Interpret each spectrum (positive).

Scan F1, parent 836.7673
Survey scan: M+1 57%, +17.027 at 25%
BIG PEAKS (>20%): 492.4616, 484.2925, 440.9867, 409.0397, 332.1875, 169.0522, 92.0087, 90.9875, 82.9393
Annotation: Tentative composition C52H102NO6+. This scan alone may not settle the call. Much of the strong signal is not assigned to this ion. RT = 849 s Collision energy 30.

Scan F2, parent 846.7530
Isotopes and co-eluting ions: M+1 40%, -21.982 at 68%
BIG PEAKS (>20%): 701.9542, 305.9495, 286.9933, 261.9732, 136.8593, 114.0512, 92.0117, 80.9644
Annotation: Tentative composition C53H100NO6+. This scan alone may not settle the call. Much of the strong signal is not assigned to this ion. RT = 939 s Collision energy 30.

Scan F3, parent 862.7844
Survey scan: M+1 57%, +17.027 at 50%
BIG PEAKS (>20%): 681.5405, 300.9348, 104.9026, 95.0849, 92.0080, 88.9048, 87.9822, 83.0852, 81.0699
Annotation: Tentative composition C54H104NO6+. This scan alone may not settle the call. Much of the strong signal is not assigned to this ion. RT = 1022 s Collision energy 30.

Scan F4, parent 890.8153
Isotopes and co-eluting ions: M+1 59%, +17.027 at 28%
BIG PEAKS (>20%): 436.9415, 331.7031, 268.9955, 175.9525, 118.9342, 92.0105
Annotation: Tentative composition C56H108NO6+. RT = 1023 s Collision energy 30.

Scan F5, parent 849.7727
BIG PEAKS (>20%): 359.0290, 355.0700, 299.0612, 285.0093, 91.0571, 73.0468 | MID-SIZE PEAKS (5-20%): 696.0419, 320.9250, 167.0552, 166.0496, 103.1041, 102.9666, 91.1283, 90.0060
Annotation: Ion formula C53H102NO6+; adduct and structure open. The selected precursor is its M+1 isotope peak. The spectrum may be mixed. RT = 1048 s Collision energy 30.

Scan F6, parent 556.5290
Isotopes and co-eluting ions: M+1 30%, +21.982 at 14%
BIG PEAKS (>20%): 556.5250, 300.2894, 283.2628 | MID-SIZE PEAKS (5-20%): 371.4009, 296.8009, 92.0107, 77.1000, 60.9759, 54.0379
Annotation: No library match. Ranked ion formulas (unconfirmed): C34H70NO4+ 0.85. Under C34H70NO4+: assigned ions: 300.2894 C18H38NO2+, 283.2628 C18H35O2+. RT = 1058 s Collision energy 30.

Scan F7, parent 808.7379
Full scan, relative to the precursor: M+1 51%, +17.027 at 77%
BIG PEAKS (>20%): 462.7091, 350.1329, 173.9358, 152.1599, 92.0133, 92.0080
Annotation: Tentative composition C50H98NO6+. RT = 1062 s Collision energy 30.

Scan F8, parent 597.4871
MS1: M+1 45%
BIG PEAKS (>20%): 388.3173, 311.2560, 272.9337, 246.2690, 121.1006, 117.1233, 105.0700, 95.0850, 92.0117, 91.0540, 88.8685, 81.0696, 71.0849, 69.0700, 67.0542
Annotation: Ion formula C39H65O4+; adduct and structure open. This scan alone may not settle the call. RT = 1064 s Collision energy 30.
Peaks:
121.1006 = C9H13+
105.0700 = C8H9+
95.0850 = C7H11+
91.0540 = C7H7+
81.0696 = C6H9+
71.0849 = C5H11+
69.0700 = C5H9+
67.0542 = C5H7+

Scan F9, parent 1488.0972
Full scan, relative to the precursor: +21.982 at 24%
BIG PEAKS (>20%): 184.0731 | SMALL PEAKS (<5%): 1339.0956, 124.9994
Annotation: Tentative composition C82H157N2O16P2+. RT = 1124 s Collision energy 30.
Peaks:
184.0731 = C5H15NO4P+
124.9994 = C2H6O4P+

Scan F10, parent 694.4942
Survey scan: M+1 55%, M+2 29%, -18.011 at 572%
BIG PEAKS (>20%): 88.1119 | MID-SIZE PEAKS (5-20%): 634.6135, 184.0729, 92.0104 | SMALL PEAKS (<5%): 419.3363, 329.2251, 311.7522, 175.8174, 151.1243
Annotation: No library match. Ranked ion formulas (unconfirmed): C36H74NO7P2+ 0.32. Low-mass fragments fit 88.1119 C5H14N+. RT = 1137 s Collision energy 30.

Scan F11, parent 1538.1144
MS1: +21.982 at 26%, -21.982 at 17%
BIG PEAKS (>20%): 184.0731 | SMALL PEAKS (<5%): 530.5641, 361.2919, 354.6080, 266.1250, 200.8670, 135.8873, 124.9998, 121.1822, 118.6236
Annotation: Likely the lipid PC 34:2 (C42H80NO8P, [2M+Na]+). This ion alone may not settle the call. RT = 1141 s Collision energy 30.

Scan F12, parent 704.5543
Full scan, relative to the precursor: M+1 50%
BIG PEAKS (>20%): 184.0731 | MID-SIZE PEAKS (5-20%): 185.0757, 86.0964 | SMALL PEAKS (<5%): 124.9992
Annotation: Likely the lipid PC O-31:1 (C39H78NO7P, [M+H]+). RT = 1162 s Collision energy 30.
Peaks:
184.0731 = C5H15NO4P+
86.0964 = C5H12N+

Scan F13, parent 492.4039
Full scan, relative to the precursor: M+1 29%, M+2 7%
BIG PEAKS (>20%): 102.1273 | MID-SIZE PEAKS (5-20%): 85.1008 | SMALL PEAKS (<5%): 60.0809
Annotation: Tentative composition C30H54NO4+. RT = 1163 s Collision energy 30.
Peaks:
85.1008 = C6H13+

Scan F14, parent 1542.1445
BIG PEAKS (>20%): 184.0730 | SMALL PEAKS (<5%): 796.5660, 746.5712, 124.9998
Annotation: Tentatively the lipid PC 34:1 (C42H82NO8P, [2M+Na]+). This ion alone may not settle the call. RT = 1169 s Collision energy 30.

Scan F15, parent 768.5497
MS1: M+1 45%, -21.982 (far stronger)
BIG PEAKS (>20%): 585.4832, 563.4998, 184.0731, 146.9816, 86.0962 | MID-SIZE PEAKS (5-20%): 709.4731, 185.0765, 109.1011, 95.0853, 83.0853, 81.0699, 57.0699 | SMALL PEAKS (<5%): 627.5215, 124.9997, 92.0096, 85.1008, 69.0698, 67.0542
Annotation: Tentative composition C43H79NO8P+. This scan alone may not settle the call. RT = 1176 s Collision energy 30.

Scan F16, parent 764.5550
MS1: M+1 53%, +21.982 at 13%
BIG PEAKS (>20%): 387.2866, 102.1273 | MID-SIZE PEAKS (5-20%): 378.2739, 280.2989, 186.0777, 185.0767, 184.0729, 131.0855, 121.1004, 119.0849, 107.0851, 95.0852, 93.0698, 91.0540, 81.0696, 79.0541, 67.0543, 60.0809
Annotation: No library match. No confident formula. Low-mass fragments fit 131.0855 C10H11+, 121.1004 C9H13+, 119.0849 C9H11+, 107.0851 C8H11+, 102.1273 C6H16N+, 95.0852 C7H11+, 93.0698 C7H9+, 91.0540 C7H7+, 81.0696 C6H9+, 79.0541 C6H7+, 67.0543 C5H7+, 60.0809 C3H10N+. RT = 1210 s Collision energy 30.

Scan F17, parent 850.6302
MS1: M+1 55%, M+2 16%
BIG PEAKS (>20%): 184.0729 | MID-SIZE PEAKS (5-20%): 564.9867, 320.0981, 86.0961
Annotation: Tentative composition C49H89NO8P+. RT = 1223 s Collision energy 30.
Peaks:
184.0729 = C5H15NO4P+
86.0961 = C5H12N+

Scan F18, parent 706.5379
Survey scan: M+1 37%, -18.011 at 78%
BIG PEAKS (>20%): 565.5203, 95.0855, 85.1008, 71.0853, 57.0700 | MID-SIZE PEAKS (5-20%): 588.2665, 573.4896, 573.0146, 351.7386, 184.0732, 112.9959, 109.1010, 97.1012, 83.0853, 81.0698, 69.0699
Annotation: Ion formula C38H77NO8P+; adduct and structure open. RT = 1227 s Collision energy 30.
Peaks:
184.0732 = C5H15NO4P+
109.1010 = C8H13+
97.1012 = C7H13+
95.0855 = C7H11+
85.1008 = C6H13+
83.0853 = C6H11+
81.0698 = C6H9+
71.0853 = C5H11+
69.0699 = C5H9+
57.0700 = C4H9+

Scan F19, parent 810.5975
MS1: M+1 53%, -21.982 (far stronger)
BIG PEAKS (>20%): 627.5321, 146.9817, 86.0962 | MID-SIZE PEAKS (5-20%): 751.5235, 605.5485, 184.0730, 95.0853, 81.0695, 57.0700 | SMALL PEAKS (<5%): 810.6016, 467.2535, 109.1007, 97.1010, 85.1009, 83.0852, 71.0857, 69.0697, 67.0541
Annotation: Tentative composition C46H85NO8P+. This scan alone may not settle the call. Much of the strong signal is not assigned to this ion. RT = 1246 s Collision energy 30.

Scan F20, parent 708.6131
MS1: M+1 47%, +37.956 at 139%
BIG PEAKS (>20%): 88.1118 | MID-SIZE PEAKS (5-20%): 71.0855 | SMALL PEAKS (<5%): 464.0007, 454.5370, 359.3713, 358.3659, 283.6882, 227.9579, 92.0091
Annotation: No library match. Ranked ion formulas (unconfirmed): C43H82NO6+ 0.87. Under C43H82NO6+: main product ions: 358.3659 C22H48NO2+, 71.0855 C5H11+. RT = 1256 s Collision energy 30.

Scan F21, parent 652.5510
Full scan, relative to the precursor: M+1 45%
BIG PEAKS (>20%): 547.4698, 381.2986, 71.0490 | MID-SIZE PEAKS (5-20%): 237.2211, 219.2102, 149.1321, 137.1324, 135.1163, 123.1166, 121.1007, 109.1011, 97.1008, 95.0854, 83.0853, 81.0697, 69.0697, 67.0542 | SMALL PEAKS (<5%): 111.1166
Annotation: Tentative composition C39H74NO6+. RT = 1271 s Collision energy 30.
Peaks:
547.4698 = C35H63O4+
381.2986 = C23H41O4+
237.2211 = C16H29O+
219.2102 = C16H27+
149.1321 = C11H17+
137.1324 = C10H17+
135.1163 = C10H15+
123.1166 = C9H15+
121.1007 = C9H13+
111.1166 = C8H15+
109.1011 = C8H13+
97.1008 = C7H13+
95.0854 = C7H11+
83.0853 = C6H11+
81.0697 = C6H9+
71.0490 = C4H7O+
69.0697 = C5H9+
67.0542 = C5H7+

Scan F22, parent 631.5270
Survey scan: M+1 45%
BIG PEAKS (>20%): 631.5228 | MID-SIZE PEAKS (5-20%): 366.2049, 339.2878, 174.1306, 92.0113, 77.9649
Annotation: Ion formula C38H72NaO5+; adduct and structure open. This ion alone may not settle the call. RT = 1304 s Collision energy 30.

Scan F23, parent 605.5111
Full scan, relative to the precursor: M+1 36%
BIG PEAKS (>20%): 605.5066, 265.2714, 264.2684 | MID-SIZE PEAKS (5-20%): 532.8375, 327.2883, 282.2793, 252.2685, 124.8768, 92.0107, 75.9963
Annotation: Ion formula C36H70NaO5+; adduct and structure open. This ion alone may not settle the call. RT = 1305 s Collision energy 30.

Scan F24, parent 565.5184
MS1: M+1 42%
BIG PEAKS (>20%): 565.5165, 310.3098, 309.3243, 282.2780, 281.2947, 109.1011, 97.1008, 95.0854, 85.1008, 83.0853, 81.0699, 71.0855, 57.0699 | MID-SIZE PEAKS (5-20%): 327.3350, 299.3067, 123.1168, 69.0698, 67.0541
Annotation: Tentative composition C36H69O4+. The call may need more than this one scan. RT = 1305 s Collision energy 30.
Peaks:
565.5165 = C36H69O4+ (precursor)
123.1168 = C9H15+
109.1011 = C8H13+
97.1008 = C7H13+
95.0854 = C7H11+
85.1008 = C6H13+
83.0853 = C6H11+
81.0699 = C6H9+
71.0855 = C5H11+
69.0698 = C5H9+
67.0541 = C5H7+
57.0699 = C4H9+

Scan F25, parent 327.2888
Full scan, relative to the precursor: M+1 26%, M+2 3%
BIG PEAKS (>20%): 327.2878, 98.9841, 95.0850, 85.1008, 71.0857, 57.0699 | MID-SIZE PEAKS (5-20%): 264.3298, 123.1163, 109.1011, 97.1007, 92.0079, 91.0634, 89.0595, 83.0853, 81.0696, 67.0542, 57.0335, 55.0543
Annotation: Ion formula C20H39O3+; adduct and structure open. Likely class: Glycerolipids. RT = 1307 s Collision energy 30.
Peaks:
327.2878 = C20H39O3+ (precursor)
123.1163 = C9H15+
109.1011 = C8H13+
97.1007 = C7H13+
95.0850 = C7H11+
85.1008 = C6H13+
83.0853 = C6H11+
81.0696 = C6H9+
71.0857 = C5H11+
67.0542 = C5H7+
57.0699 = C4H9+
57.0335 = C3H5O+
55.0543 = C4H7+

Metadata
Organism or sample type: Mus musculus
Mass spectrometer: Thermo Q Exactive Orbitrap
Dose: 100 uM
Treatment: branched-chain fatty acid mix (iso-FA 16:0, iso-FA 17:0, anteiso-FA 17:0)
Genotype: wild type
Material: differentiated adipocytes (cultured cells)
Strain: 3T3-L1
Time: 96 h
Study: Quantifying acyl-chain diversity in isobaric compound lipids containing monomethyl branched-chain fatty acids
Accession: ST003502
